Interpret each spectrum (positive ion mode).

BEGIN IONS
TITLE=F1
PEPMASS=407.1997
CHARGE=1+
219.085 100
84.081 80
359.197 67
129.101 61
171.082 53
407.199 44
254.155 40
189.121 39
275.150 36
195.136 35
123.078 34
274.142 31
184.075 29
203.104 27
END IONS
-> Mass differences fit CH4S to 359.197. Eluted at 612 s. CE 20.

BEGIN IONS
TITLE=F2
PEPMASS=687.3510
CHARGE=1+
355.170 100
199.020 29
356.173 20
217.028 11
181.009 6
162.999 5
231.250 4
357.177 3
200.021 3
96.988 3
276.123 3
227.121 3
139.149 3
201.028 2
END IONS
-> Fragments: 355.170 C16H28NaO7+, 199.020 C6H8NaO6+, 181.009 C6H6NaO5+, 162.999 C6H4NaO4+. Ion formula probably C32H56NaO14+. Likely class: Organooxygen compounds. (p = 0.86). Eluted at 612 s. CE 20.

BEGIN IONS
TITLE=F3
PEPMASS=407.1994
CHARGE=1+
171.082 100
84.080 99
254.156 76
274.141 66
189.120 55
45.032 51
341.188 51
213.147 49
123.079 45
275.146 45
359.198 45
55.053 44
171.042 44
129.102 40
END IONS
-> Mass differences fit CH4S to 359.198. Fragments with one fitting formula: 129.102 C6H13N2O+, 123.079 C8H11O+, 84.080 C5H10N+, 55.053 C4H7+. Often a marker: 84.080 (lysine or pipecolate immonium); isomers are possible. Eluted at 611 s. CE 20.

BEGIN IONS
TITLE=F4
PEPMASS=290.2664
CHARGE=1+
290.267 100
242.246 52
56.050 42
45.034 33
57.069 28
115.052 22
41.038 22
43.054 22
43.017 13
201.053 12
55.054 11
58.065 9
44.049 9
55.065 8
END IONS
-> Assigned ions: 242.246 C15H32NO+, 56.050 C3H6N+. Ion formula probably C16H36NO3+. (p = 0.85). Eluted at 611 s. CE 20.
Candidates for C16H32O3 [M+NH4]+, with the chance of each: 16-hydroxypalmitic acid, O=C(O)CCCCCCCCCCCCCCCO (20%); hydroxyhexadecanoate, CCCCCCCCCCCCCCC(O)C(=O)O (4%); something else (76%)

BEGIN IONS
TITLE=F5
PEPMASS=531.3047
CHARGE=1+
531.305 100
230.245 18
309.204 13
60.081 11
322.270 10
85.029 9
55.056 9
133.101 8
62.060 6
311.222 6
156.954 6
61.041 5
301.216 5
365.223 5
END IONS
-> Fragments with one fitting formula: 60.081 C3H10N+. Eluted at 610 s. CE 20.

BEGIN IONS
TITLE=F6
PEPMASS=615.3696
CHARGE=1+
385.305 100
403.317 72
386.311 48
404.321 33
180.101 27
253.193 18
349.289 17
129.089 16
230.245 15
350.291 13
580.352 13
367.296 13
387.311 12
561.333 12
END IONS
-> Composition C32H55O11+; not identified further. This scan alone may not settle the call. Eluted at 612 s. CE 20.

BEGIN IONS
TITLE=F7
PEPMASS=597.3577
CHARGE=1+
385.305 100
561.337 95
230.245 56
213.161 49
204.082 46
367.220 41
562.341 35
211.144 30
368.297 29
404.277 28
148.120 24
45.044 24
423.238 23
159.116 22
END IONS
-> Mass differences fit 2 H2O to 561.337. Ion formula probably C32H53O10+. This scan alone may not settle the call. Some main peaks are unassigned, so the spectrum may be mixed. Eluted at 609 s. CE 20.

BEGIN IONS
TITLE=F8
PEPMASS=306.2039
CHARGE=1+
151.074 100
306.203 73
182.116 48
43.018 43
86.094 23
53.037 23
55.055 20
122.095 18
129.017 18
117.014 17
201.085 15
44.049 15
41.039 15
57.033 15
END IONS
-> Assigned ions: 182.116 C10H16NO2+, 151.074 C9H11O2+, 53.037 C4H5+, 43.018 C2H3O+. Ion formula probably C18H28NO3+. (p = 0.66). Eluted at 609 s. CE 20.

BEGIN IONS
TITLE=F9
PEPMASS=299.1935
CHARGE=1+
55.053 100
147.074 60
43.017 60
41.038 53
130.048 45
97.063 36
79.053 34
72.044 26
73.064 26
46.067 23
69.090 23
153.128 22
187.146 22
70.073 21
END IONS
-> Ion formula probably C15H27N2O4+. This scan alone may not settle the call. (p = 0.80). Eluted at 609 s. CE 20.

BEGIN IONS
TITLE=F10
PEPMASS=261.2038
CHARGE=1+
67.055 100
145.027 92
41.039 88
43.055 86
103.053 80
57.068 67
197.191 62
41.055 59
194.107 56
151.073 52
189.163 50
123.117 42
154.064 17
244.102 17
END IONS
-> Fragments with one fitting formula: 41.039 C3H5+. Eluted at 608 s. CE 20.

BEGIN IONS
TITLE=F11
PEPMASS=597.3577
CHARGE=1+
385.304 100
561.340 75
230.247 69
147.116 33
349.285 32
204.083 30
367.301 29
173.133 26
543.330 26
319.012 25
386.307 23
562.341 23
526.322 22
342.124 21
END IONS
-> Ion formula probably C32H53O10+. This scan alone may not settle the call. Eluted at 611 s. CE 20.

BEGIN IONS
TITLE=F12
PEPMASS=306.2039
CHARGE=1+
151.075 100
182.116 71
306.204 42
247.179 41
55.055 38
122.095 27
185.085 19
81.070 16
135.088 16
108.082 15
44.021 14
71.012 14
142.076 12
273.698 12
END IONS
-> Fragment formulas: 182.116 C10H16NO2+, 151.075 C9H11O2+, 122.095 C8H12N+, 81.070 C6H9+. Ion formula probably C18H28NO3+. (p = 0.59). Eluted at 609 s. CE 20.

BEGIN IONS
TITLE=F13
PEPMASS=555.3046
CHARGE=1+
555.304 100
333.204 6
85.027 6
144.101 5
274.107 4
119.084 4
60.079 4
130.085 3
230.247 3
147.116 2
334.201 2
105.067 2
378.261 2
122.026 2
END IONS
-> Fragments with one fitting formula: 147.116 C11H15+, 144.101 C7H14NO2+, 119.084 C9H11+, 85.027 C4H5O2+. Often a marker: 85.027 (the acylcarnitine marker); isomers are possible. Tentative formulas, best first: C28H47N2O7S+ (72% of fragment height). Eluted at 609 s. CE 20.

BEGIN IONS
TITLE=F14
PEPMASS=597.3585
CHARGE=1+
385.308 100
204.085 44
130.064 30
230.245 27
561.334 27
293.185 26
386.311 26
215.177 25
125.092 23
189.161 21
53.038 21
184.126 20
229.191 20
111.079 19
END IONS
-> Ion formula probably C32H53O10+. This scan alone may not settle the call. Some main peaks are unassigned, so the spectrum may be mixed. Eluted at 612 s. CE 20.

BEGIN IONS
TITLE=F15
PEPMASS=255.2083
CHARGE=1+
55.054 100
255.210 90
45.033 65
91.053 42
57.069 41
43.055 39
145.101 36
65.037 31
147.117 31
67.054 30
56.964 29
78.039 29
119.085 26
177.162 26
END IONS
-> Mass differences fit C6H6 to 177.162. Assigned ions: 91.053 C7H7+, 55.054 C4H7+. Ion formula probably C19H27+. Eluted at 611 s. CE 20.

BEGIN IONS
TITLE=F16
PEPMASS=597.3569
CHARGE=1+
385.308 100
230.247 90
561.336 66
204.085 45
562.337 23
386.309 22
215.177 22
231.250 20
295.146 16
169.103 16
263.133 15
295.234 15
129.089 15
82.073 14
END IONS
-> Ion formula probably C32H53O10+. This scan alone may not settle the call. Some main peaks are unassigned, so the spectrum may be mixed. Eluted at 609 s. CE 20.

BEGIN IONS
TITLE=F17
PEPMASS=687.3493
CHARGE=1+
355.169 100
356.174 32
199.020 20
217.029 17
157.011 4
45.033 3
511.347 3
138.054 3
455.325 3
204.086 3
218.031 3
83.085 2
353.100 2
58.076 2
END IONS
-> Peaks explained: 355.169 C16H28NaO7+, 199.020 C6H8NaO6+. Ion formula probably C32H56NaO14+. (p = 0.86). Eluted at 613 s. CE 20.

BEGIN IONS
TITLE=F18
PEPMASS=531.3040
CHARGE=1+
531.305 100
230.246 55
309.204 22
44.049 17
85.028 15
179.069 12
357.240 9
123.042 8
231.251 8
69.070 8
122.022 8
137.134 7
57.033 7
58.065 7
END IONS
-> Fragments with one fitting formula: 85.028 C4H5O2+, 58.065 C3H8N+, 57.033 C3H5O+, 44.049 C2H6N+. Eluted at 610 s. CE 20.

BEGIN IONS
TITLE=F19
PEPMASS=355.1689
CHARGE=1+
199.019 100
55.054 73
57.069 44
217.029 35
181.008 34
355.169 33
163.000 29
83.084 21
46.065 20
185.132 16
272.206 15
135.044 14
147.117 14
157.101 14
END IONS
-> Ion formula probably C16H28NaO7+. This scan alone may not settle the call. (p = 0.80). Eluted at 610 s. CE 20.
Candidates for C16H28O7 [M+Na]+, with the chance of each: CC1CCC(C(C)C)C(OC2OC(C(=O)O)C(O)C(O)C2O)C1 (15%); something else (85%)

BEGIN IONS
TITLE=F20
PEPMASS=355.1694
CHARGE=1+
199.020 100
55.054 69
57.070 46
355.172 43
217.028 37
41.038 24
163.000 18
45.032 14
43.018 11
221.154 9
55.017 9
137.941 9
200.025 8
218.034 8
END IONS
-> Fragments: 199.020 C6H8NaO6+, 57.070 C4H9+, 55.054 C4H7+, 41.038 C3H5+. Ion formula probably C16H28NaO7+. (p = 0.81). Eluted at 612 s. CE 20.
Candidates for C16H28O7 [M+Na]+, with the chance of each: CC1CCC(C(C)C)C(OC2OC(C(=O)O)C(O)C(O)C2O)C1 (20%); something else (80%)

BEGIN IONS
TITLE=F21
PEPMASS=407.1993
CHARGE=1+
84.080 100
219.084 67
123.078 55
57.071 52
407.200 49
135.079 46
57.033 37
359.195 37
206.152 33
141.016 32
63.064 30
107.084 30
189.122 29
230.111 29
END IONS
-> Fragments with one fitting formula: 135.079 C9H11O+, 84.080 C5H10N+, 57.033 C3H5O+. Often a marker: 84.080 (lysine or pipecolate immonium); isomers are possible. Eluted at 612 s. CE 20.

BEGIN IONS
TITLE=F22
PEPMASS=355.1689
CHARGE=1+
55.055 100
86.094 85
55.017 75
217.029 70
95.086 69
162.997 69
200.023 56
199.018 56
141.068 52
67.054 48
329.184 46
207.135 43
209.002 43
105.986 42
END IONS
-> Ion formula probably C16H28NaO7+. This scan alone may not settle the call. Some main peaks are unassigned, so the spectrum may be mixed. Eluted at 610 s. CE 20.

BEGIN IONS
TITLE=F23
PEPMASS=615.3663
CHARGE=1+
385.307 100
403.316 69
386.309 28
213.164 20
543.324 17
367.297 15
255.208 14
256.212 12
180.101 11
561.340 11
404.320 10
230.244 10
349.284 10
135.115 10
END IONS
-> Main product ions: 385.307 C26H41O2+, 255.208 C19H27+. Ion C32H55O11+, likely [M+H]+ of C32H54O11; structure open. Eluted at 612 s. CE 20.

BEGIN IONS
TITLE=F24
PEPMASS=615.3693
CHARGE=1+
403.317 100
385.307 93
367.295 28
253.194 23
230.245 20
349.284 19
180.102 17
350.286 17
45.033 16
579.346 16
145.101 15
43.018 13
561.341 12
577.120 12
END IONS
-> Mass differences fit 3 H2O to 561.341. Ion C32H55O11+, likely [M+H]+ of C32H54O11; structure open. This scan alone may not settle the call. (p = 0.72). Eluted at 611 s. CE 20.

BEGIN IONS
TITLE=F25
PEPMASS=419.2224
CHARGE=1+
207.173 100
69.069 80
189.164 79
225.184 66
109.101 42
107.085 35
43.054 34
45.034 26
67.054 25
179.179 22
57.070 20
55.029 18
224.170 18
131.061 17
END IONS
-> Fragments with one fitting formula: 109.101 C8H13+, 107.085 C8H11+, 69.069 C5H9+, 67.054 C5H7+, 57.070 C4H9+, 55.029 C2H3N2+, 43.054 C3H7+. Eluted at 608 s. CE 20.

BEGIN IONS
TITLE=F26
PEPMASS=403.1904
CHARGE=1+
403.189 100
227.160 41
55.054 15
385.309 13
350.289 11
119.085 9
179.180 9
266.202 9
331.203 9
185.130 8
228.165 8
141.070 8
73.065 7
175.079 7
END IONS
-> Mass differences fit C6H8O6 to 227.160. Fragments with one fitting formula: 119.085 C9H11+, 55.054 C4H7+. Eluted at 609 s. CE 20.

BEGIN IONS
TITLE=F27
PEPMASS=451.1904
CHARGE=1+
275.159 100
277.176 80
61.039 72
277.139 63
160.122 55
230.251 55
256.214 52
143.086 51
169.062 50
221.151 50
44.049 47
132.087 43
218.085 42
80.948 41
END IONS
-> Ion formula probably C21H32NaO9+. This scan alone may not settle the call. Eluted at 609 s. CE 20.

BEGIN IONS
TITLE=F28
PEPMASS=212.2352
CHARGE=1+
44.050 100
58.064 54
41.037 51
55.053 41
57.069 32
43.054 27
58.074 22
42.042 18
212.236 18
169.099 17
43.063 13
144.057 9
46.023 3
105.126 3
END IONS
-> Composition C14H30N+; not identified further. This scan alone may not settle the call. (p = 0.95). Eluted at 610 s. CE 20.

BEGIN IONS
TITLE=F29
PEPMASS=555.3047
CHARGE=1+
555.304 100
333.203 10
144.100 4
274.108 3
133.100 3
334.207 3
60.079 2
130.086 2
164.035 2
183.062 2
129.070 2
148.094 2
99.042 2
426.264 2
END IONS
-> Mass differences fit C5H7NO3 to 426.264. Fragments with one fitting formula: 144.100 C7H14NO2+, 133.100 C10H13+, 130.086 C6H12NO2+. Eluted at 610 s. CE 20.

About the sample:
Organism or sample type: Homo sapiens
Mass spectrometer: Bruker TIMS tof MS
Preparation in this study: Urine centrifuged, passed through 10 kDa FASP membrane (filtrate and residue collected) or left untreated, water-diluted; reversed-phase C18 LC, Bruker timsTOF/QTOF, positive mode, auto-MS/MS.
Sample: extract: FASP residue (concentrate); material: urine; chromatography: Reversed phase; Bruker Intensity Solo 1.8 C18-2 (2.1 × 100 mm 1.8 μm 90 Å)
Data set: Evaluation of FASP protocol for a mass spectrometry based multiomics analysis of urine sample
